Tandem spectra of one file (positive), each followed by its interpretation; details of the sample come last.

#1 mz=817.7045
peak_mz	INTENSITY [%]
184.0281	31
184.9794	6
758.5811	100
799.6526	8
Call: Ion formula probably C47H96N2O6P+. What was isolated is the M+2 isotope of that ion. Elutes at 24.2 min.

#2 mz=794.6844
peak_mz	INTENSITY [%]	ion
264.2579	55
602.6227	5	C41H80NO+
614.6088	100	C38H80NO4+
616.6166	16
632.6132	29	C45H78N+
669.6516	3
Call: Ion formula probably C48H92NO7+. This scan alone may not settle the call. Elutes at 24.3 min.

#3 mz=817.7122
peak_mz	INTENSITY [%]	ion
184.0376	100	C4H11NO5P+
758.6077	46
799.7451	11
Call: C47H98N2O6P+; most likely C47H97N2O6P as [M+H]+. No structure assigned. Class: Sphingolipids. This scan alone may not settle the call. Elutes at 24.4 min.

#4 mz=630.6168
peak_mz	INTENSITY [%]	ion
250.2534	14	C17H32N+
262.2531	100	C18H32N+
263.2565	15
264.2684	18	C18H34N+
280.2635	24	C18H34NO+
281.2669	4
282.2792	4	C18H36NO+
368.3891	3
Call: A weak lead: Cer 42:2;O2, C42H81NO3, [M+H-H2O]+. Elutes at 24.4 min.

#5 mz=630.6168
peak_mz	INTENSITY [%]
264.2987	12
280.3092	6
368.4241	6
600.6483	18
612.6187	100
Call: Ion formula probably C42H80NO2+. This scan alone may not settle the call. Some main peaks are unassigned, so the spectrum may be mixed. Elutes at 24.4 min.

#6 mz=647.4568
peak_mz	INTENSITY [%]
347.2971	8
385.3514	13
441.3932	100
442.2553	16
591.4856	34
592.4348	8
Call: The ion is C42H64O3P+. This scan alone may not settle the call. Some main peaks are unassigned, so the spectrum may be mixed. Elutes at 24.5 min.

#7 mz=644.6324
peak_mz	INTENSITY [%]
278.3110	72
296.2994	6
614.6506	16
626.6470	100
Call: The ion is C43H82NO2+. This scan alone may not settle the call. Some main peaks are unassigned, so the spectrum may be mixed. Elutes at 24.6 min.

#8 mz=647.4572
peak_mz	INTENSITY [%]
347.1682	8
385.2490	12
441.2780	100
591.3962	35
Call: The ion is C42H64O3P+. This scan alone may not settle the call. Elutes at 24.6 min.

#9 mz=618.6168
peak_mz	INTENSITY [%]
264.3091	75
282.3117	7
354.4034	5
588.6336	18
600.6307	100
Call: The ion is C41H80NO2+. This scan alone may not settle the call. Some main peaks are unassigned, so the spectrum may be mixed. Elutes at 24.8 min.

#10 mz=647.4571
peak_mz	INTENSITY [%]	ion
147.1169	1	C11H15+
189.1639	1	C14H21+
291.1147	1	C16H20O3P+
347.1772	4	C20H28O3P+
385.2293	1
403.2399	1	C24H36O3P+
441.2919	12
442.2953	1
591.3959	3	C38H56O3P+ (loss of C4H8)
647.4584	100	C42H64O3P+ (precursor)
Call: Tentatively Irgafos 168, CC(C)(C)c1ccc(OP(Oc2ccc(C(C)(C)C)cc2C(C)(C)C)Oc2ccc(C(C)(C)C)cc2C(C)(C)C)c(C(C)(C)C)c1 (C42H63O3P, [M+H]+). Class: Benzene and substituted derivatives. Elutes at 24.9 min.
Candidates for C42H63O3P [M+H]+, with the chance of each: 0.61 Irgafos 168, CC(C)(C)c1ccc(OP(Oc2ccc(C(C)(C)C)cc2C(C)(C)C)Oc2ccc(C(C)(C)C)cc2C(C)(C)C)c(C(C)(C)C)c1 | 0.07 tris(3,5-ditert-butylphenyl) phosphite, CC(C)(C)c1cc(OP(Oc2cc(C(C)(C)C)cc(C(C)(C)C)c2)Oc2cc(C(C)(C)C)cc(C(C)(C)C)c2)cc(C(C)(C)C)c1 | 0.32 other

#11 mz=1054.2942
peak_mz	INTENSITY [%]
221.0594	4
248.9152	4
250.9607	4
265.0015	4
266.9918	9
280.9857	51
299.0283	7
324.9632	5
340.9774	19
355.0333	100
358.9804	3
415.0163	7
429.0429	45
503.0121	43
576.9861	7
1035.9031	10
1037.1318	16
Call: Likely siloxane background ion. This scan alone may not settle the call. Elutes at 25.0 min.

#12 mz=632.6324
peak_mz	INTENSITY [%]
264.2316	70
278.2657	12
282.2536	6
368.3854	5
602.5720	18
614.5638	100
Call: The ion is C42H82NO2+. This scan alone may not settle the call. Some main peaks are unassigned, so the spectrum may be mixed. Elutes at 25.1 min.

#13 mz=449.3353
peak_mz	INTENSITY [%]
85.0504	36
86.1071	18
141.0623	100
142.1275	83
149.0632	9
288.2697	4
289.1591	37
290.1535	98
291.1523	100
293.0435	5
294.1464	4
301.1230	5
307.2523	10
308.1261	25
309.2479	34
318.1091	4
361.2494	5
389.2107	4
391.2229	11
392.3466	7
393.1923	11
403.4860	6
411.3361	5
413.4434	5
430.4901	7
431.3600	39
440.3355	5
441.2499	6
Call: Ion formula probably C26H45N2O4+. This scan alone may not settle the call. Some main peaks are unassigned, so the spectrum may be mixed. Elutes at 25.1 min.

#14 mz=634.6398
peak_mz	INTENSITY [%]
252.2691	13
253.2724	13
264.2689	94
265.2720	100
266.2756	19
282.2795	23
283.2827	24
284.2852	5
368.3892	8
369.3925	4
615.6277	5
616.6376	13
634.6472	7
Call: Ion formula probably C42H82NO2+. What was isolated is the M+2 isotope of that ion. Elutes at 25.2 min.

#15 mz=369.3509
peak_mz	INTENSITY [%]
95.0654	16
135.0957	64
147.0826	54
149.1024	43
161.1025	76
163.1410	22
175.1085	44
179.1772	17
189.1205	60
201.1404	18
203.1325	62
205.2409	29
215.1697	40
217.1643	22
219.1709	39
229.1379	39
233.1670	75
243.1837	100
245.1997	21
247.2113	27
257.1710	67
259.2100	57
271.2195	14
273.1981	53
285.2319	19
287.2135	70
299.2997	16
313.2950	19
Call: Ion formula probably C27H45+. This scan alone may not settle the call. Some main peaks are unassigned, so the spectrum may be mixed. Elutes at 25.3 min.

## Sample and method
Species: Homo sapiens
Method: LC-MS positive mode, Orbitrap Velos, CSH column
Extract: modified Folch chloroform/methanol
Material: plasma
Study: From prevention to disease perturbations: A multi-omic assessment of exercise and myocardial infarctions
